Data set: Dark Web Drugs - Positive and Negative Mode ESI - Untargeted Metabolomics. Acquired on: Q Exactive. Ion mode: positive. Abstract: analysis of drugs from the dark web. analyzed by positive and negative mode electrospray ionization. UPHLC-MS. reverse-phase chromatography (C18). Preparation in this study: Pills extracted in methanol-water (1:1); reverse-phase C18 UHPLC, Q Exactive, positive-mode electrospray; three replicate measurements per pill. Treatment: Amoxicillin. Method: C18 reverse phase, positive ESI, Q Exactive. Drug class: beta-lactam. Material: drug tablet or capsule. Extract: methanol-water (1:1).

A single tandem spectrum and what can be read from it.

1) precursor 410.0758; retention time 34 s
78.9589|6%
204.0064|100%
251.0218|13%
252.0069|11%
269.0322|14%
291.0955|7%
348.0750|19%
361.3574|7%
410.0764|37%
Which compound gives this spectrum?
Not annotated.
